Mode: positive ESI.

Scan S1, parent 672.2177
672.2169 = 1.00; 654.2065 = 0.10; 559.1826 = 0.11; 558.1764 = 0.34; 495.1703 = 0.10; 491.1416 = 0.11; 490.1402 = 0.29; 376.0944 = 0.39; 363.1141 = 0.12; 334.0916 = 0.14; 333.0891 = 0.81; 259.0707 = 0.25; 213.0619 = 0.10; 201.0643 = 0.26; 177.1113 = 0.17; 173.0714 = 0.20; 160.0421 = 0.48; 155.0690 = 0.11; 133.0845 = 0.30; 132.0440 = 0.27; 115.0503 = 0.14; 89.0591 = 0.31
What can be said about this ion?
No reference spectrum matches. No formula scored well. Neutral losses: H2O to 654.2065. By mass alone: 89.0591 C4H9O2+. Possible markers: 89.0591 (polyethylene glycol unit). RT = 189 s

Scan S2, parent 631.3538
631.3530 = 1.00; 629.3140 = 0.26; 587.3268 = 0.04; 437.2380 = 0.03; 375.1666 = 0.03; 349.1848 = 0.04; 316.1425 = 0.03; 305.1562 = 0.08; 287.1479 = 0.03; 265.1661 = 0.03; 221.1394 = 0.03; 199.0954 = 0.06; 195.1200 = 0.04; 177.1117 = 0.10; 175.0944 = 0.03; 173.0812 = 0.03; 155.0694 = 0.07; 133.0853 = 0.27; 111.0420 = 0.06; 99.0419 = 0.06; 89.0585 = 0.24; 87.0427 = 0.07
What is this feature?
Fragments: 349.1848 C16H29O8+, 199.0954 C10H15O4+, 177.1117 C8H17O4+, 155.0694 C8H11O3+, 133.0853 C6H13O3+, 89.0585 C4H9O2+. Likely formula C28H54O15 ([M+H]+, ion C28H55O15+). RT = 185 s

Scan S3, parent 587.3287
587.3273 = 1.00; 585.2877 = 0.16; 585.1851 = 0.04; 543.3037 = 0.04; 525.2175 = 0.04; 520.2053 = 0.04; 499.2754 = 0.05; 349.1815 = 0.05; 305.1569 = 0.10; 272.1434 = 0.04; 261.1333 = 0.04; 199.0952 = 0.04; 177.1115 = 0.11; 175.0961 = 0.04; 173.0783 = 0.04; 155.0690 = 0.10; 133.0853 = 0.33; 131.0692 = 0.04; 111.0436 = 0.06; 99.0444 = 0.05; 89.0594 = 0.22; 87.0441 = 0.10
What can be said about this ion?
Fragments: 305.1569 C14H25O7+, 177.1115 C8H17O4+, 155.0690 C8H11O3+, 133.0853 C6H13O3+, 89.0594 C4H9O2+, 87.0441 C4H7O2+. Ion formula probably C26H51O14+. RT = 181 s.
Possible structures for C26H50O14 [M+H]+ (probability): OCCOCCOCCOCCOCCOC1COC2C(OCCOCCOCCOCCOCCO)COC12 (in silico): 0.08 | O=C(CCCCC(=O)OCCOCCOCCOCCOCCO)OCCOCCOCCOCCOCCO (in silico): 0.05 | none of these: 0.87

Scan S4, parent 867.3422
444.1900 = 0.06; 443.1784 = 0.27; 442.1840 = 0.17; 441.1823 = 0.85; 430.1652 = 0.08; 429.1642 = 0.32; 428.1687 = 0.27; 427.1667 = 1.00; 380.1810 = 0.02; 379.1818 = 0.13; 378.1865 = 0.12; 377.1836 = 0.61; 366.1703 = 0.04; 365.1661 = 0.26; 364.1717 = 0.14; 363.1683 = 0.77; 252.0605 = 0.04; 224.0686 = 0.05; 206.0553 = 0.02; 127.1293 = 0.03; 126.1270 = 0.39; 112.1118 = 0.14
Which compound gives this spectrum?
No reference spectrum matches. No formula scored well. By mass alone: 126.1270 C8H16N+, 112.1118 C7H14N+. RT = 181 s

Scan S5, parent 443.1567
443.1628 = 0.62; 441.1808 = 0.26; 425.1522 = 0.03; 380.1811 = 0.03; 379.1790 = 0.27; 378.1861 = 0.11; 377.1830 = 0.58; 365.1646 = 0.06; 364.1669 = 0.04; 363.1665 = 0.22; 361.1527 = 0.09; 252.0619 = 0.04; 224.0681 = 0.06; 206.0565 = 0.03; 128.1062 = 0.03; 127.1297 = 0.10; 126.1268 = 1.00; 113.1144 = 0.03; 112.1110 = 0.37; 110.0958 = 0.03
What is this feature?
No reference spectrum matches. No formula scored well. By mass alone: 126.1268 C8H16N+, 112.1110 C7H14N+. RT = 186 s

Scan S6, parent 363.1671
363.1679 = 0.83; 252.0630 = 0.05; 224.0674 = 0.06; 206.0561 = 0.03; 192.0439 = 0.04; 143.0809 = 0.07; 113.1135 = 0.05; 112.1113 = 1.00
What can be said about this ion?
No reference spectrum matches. Formula candidates: C17H23N4O5+, score 0.10. By mass alone: 143.0809 C6H11N2O2+, 112.1113 C7H14N+. RT = 183 s

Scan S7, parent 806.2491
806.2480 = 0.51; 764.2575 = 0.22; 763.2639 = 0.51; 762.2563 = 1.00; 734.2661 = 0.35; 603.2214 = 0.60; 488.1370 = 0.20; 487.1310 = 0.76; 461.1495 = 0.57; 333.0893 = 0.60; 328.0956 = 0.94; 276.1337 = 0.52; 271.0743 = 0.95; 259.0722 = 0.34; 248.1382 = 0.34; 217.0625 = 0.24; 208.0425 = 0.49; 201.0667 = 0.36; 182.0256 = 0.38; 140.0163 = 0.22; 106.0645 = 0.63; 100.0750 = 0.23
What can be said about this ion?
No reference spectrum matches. No formula scored well. Neutral losses: CO2 to 762.2563. By mass alone: 106.0645 C7H8N+. RT = 189 s

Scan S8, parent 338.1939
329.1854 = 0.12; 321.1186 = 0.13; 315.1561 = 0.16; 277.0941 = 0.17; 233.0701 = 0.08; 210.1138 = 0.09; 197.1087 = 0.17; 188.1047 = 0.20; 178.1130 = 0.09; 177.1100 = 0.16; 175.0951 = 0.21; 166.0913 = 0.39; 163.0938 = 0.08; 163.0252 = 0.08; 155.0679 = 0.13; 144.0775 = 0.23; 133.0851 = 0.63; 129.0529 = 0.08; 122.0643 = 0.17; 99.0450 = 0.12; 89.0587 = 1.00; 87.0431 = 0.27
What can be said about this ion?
Likely formula C16H29NO5 ([M+Na]+, ion C16H29NNaO5+). This ion alone may not settle the call. RT = 190 s

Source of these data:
Species: Homo sapiens
Acquired on: maXis
Study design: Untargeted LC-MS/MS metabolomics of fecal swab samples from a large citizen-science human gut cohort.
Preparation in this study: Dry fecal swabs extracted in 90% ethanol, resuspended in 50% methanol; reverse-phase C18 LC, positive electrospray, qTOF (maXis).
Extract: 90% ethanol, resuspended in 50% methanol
Clinical group: unhealthy (not otherwise specified)
Material: feces
Project: AmericanGut3K dataset
Repository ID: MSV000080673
